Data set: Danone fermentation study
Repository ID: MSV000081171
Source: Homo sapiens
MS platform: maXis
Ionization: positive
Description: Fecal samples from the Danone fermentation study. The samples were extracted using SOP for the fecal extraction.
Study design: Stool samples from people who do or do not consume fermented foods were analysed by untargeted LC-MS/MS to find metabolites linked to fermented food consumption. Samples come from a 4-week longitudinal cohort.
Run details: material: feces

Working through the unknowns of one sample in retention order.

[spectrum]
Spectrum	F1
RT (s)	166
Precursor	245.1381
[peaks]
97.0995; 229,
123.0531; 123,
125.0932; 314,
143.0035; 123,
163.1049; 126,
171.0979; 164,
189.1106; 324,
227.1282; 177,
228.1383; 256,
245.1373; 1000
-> Composition C12H21O5+; not identified further. A better scan would help confirm this.

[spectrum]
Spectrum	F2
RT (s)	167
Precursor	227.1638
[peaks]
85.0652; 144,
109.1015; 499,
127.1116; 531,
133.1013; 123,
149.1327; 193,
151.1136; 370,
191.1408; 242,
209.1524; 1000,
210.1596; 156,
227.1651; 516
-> Main product ions: 209.1524 C13H21O2+, 149.1327 C11H17+, 127.1116 C8H15O+, 109.1015 C8H13+. Likely formula C13H22O3 ([M+H]+, ion C13H23O3+).
Possible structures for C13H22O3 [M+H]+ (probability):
6,6-dimethyl-2,5,10-undecanetrione, CC(=O)CCCC(C)(C)C(=O)CCC(C)=O 19%
not listed 81%

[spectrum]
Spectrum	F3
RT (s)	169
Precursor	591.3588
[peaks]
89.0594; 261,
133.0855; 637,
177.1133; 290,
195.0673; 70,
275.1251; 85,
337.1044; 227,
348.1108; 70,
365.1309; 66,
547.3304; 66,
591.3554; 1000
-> Likely HO-PEG13-OH, OCCOCCOCCOCCOCCOCCOCCOCCOCCOCCOCCOCCOCCO (C26H54O14, [M+H]+). Class: Organooxygen compounds.
Possible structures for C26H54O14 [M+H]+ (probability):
HO-PEG13-OH, OCCOCCOCCOCCOCCOCCOCCOCCOCCOCCOCCOCCOCCO 83%
not listed 17%

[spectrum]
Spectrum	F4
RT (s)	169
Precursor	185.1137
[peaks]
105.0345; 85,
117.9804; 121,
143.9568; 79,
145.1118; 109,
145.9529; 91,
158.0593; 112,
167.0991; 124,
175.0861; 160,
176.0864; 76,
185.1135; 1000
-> Best ion formula, uncertain: C8H18NaO3+. A better scan would help confirm this.

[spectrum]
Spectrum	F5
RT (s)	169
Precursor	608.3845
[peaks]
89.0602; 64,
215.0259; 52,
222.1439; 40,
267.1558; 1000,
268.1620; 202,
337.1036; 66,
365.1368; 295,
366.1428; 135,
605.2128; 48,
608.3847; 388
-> Composition C26H58NO14+; not identified further. A better scan would help confirm this. Much of the strong signal is not assigned to this ion.

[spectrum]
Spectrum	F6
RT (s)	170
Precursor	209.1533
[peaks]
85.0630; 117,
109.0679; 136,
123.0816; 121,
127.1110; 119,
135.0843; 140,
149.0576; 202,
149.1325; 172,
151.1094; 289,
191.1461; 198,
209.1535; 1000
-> Fragments: 149.1325 C11H17+, 127.1110 C8H15O+. Composition C13H21O2+; not identified further.

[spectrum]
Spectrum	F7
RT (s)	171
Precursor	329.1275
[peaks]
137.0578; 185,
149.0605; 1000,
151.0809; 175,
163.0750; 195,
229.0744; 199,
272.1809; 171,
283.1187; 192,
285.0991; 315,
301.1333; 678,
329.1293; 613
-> Best ion formula, uncertain: C21H17N2O2+. A better scan would help confirm this.

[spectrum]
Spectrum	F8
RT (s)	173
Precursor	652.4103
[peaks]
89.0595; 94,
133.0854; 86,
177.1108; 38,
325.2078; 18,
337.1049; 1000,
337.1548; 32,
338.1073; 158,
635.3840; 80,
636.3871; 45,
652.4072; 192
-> Best ion formula, uncertain: C28H62NO15+.

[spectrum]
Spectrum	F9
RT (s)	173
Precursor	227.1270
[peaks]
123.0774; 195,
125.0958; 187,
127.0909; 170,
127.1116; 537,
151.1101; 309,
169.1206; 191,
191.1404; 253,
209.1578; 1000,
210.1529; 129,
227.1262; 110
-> Composition C12H19O4+; not identified further. A better scan would help confirm this. Much of the strong signal is not assigned to this ion.

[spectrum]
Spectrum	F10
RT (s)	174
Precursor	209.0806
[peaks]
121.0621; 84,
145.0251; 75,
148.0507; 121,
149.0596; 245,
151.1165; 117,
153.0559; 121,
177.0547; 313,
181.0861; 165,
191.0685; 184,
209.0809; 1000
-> Composition C11H13O4+; not identified further.

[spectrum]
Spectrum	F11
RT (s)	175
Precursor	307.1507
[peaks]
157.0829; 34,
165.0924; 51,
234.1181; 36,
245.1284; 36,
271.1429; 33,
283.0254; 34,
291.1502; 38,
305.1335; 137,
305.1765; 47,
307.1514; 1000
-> Best ion formula, uncertain: C15H24NaO5+. A better scan would help confirm this.

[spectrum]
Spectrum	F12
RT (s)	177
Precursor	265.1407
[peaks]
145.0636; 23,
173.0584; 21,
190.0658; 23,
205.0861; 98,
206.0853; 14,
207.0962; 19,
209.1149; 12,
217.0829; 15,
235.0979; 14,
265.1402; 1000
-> Best ion formula, uncertain: C13H22NaO4+. A better scan would help confirm this.

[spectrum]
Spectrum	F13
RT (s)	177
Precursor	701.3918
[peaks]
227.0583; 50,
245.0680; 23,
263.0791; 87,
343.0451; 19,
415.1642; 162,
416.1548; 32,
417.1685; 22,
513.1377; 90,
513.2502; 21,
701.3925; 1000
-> Best ion formula, uncertain: C30H62NaO16+. This ion alone may not settle the call.

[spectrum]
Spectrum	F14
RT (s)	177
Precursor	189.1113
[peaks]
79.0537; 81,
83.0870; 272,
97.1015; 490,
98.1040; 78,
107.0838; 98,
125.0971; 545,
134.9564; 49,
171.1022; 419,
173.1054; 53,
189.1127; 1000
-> Composition C9H17O4+; not identified further. A better scan would help confirm this.

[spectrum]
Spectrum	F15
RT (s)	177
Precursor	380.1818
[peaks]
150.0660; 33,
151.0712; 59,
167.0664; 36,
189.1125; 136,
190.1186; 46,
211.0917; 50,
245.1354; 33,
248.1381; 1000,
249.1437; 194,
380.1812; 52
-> Tentatively CCCCCC(=O)Cc1cnc2ccn(C3OC(CO)C(O)C3O)c(=O)n12 (C18H25N3O6, [M+H]+).
Possible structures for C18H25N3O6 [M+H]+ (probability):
CCCCCC(=O)Cc1cnc2ccn(C3OC(CO)C(O)C3O)c(=O)n12 58%
not listed 42%

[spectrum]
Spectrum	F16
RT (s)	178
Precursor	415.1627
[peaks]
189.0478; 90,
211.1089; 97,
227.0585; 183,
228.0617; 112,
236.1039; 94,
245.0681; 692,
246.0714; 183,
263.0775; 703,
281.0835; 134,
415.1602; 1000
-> Best ion formula, uncertain: C23H24N2NaO4+.

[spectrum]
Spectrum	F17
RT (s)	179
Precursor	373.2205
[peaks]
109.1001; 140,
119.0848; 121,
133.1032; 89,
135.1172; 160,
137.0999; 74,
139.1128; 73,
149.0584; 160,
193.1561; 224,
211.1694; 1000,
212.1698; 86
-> Peaks explained: 211.1694 C13H23O2+, 135.1172 C10H15+. Best ion formula, uncertain: C19H33O7+.

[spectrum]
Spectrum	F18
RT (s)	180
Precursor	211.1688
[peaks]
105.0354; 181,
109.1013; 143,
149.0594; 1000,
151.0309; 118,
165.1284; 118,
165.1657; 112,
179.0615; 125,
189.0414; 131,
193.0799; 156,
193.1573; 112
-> Peaks explained: 193.1573 C13H21O+, 109.1013 C8H13+. Best ion formula, uncertain: C13H23O2+.

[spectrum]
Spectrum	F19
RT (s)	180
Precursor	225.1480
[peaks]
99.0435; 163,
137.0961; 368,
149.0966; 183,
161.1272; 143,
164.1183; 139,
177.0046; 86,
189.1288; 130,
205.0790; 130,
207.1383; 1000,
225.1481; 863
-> Main product ions: 207.1383 C13H19O2+, 149.0966 C10H13O+, 137.0961 C9H13O+, 99.0435 C5H7O2+. Likely formula C13H20O3 ([M+H]+, ion C13H21O3+).
Possible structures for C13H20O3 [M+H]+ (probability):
Annuionone A, CC(=O)CCC1C2(C)COC1(C)CC(=O)C2 14%
2-cyclohexyl-5-ethylidene-6-methyl-1,3-dioxan-4-one, CC=C1C(=O)OC(C2CCCCC2)OC1C 3%
not listed 83%

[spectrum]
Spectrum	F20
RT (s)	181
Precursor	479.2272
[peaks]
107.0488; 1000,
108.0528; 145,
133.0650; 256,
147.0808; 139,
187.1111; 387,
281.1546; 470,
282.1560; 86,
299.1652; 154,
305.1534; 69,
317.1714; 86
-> [M+H]+ of C25H34O9; a weak lead is OCC1OC(OC(CCc2ccc(O)cc2)CC(O)CCc2ccc(O)cc2)C(O)C(O)C1O or something close to it.
Possible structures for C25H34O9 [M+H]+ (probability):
OCC1OC(OC(CCc2ccc(O)cc2)CC(O)CCc2ccc(O)cc2)C(O)C(O)C1O 32%
OCC1OC(OC(CCc2ccc(O)cc2)C(O)CCCc2ccc(O)cc2)C(O)C(O)C1O 4%
not listed 64%

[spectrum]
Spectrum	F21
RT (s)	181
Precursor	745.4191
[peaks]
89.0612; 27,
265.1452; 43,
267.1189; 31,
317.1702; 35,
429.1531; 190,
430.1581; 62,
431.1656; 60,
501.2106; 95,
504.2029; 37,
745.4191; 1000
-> Best ion formula, uncertain: C32H66NaO17+. This ion alone may not settle the call.

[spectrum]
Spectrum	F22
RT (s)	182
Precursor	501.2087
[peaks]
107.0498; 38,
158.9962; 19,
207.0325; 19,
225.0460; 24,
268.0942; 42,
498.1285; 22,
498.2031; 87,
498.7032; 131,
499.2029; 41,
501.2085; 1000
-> Best ion formula, uncertain: C25H34NaO9+. A better scan would help confirm this.

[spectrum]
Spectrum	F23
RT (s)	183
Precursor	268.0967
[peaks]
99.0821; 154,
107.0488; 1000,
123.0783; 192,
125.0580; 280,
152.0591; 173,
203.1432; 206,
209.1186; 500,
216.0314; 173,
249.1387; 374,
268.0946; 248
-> Best ion formula, uncertain: C16H14NO3+.

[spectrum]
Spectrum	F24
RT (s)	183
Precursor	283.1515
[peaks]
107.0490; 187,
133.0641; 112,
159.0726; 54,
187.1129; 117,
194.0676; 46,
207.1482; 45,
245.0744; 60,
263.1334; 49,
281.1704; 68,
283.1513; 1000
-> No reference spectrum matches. No confident formula.

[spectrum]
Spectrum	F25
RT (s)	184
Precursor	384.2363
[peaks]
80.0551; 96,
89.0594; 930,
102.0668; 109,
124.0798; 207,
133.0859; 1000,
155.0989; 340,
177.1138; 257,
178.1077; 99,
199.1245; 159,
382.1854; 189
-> Best ion formula, uncertain: C20H34NO6+. A better scan would help confirm this.

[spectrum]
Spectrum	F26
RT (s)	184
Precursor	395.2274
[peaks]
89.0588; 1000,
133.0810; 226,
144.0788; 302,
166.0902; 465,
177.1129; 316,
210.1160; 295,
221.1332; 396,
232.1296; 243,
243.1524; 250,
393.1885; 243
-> Best ion formula, uncertain: C18H35O9+. Much of the strong signal is not assigned to this ion.

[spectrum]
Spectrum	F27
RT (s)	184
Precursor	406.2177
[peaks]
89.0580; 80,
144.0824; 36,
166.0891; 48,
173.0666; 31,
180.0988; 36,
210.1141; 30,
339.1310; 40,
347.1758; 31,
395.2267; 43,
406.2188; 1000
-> Best ion formula, uncertain: C20H33NNaO6+. This ion alone may not settle the call.

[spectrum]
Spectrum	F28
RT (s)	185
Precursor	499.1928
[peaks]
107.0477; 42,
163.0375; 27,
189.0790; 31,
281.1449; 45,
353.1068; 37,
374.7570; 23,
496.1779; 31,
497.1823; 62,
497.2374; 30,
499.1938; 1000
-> Best ion formula, uncertain: C25H32NaO9+. This ion alone may not settle the call.

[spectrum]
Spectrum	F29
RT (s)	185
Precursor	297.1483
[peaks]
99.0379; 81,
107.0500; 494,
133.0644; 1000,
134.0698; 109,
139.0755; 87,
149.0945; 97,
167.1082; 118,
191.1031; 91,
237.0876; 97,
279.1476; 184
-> Best ion formula, uncertain: C19H21O3+.

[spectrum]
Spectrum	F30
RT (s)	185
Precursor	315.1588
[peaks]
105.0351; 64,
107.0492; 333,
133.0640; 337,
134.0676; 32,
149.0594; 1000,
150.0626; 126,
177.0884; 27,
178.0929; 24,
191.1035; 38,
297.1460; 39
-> Likely formula C19H22O4 ([M+H]+, ion C19H23O4+). A better scan would help confirm this.
Possible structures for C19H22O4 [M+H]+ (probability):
Oc1ccc2cc1-c1cc(ccc1O)CCC(O)CC(O)CC2 25%
not listed 75%

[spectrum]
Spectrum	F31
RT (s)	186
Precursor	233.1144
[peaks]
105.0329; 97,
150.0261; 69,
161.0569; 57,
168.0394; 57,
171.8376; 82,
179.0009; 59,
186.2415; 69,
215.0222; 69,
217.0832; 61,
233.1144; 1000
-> Assigned ions: 217.0832 C11H14NaO3+, 161.0569 C8H10NaO2+, 105.0329 C7H5O+. Best ion formula, uncertain: C12H18NaO3+.

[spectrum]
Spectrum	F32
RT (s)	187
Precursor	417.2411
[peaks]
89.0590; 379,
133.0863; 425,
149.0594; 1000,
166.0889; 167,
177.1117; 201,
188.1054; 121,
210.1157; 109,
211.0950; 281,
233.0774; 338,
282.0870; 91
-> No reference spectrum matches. No confident formula. Small ions: 133.0863 C6H13O3+, 89.0590 C4H9O2+. Often a marker: 133.0863 (polyethylene glycol unit), 89.0590 (polyethylene glycol unit); isomers are possible.

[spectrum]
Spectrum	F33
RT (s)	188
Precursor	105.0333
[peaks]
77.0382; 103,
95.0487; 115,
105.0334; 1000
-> Composition C7H5O+; not identified further. A better scan would help confirm this.

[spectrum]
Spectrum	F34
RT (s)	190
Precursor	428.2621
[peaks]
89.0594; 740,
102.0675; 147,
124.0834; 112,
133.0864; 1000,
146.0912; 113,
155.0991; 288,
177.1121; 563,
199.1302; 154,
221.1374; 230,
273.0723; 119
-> Best ion formula, uncertain: C22H38NO7+. A better scan would help confirm this.
